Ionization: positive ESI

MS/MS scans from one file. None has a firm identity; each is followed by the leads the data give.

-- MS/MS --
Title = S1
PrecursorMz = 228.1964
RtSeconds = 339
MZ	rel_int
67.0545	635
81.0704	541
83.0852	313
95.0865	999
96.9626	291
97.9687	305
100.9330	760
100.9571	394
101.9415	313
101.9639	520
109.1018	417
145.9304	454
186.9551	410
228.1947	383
Composition C13H26NO2+; not identified further.

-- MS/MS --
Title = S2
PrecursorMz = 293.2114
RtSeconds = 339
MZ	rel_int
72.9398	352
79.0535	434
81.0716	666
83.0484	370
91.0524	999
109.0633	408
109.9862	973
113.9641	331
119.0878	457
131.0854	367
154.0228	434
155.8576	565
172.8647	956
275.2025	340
Ion formula probably C18H29O3+. Some main peaks are unassigned, so the spectrum may be mixed.

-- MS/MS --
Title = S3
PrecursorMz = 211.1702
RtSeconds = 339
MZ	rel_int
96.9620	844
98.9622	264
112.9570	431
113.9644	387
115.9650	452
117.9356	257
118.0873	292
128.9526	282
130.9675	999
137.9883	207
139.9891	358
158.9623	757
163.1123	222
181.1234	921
Ion formula probably C13H23O2+. Some main peaks are unassigned, so the spectrum may be mixed.

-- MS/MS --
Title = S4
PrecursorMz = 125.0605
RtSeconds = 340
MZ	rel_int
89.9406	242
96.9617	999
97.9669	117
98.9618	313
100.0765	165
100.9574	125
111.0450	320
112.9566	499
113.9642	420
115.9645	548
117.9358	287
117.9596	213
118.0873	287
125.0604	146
Ion formula probably C7H9O2+. Possibly formed in the source. Some main peaks are unassigned, so the spectrum may be mixed.

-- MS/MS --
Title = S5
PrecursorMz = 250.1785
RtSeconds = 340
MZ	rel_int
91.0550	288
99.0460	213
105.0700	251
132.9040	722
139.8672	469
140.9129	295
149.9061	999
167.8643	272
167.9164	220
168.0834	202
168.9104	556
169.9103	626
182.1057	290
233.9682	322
Ion formula probably C13H25NNaO2+. This ion alone may not settle the call. Some main peaks are unassigned, so the spectrum may be mixed.

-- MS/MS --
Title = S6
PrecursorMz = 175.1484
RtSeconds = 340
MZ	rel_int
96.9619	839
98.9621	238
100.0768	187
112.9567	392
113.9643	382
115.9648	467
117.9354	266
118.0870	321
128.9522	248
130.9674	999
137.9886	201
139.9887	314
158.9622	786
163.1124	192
Ion formula probably C13H19+. A better scan would help confirm this. Some main peaks are unassigned, so the spectrum may be mixed.

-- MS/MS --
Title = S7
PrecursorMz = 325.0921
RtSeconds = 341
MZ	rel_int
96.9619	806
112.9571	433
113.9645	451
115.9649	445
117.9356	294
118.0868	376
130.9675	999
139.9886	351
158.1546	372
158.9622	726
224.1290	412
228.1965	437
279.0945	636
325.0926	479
Probably not a sample metabolite as such: iron adduct ion, FeC15H25O2S+.

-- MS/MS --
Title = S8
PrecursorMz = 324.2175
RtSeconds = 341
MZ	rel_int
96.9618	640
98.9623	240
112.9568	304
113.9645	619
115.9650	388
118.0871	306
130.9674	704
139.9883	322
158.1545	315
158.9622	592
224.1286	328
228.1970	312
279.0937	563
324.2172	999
Composition C18H30NO4+; not identified further. A better scan would help confirm this. Some main peaks are unassigned, so the spectrum may be mixed.
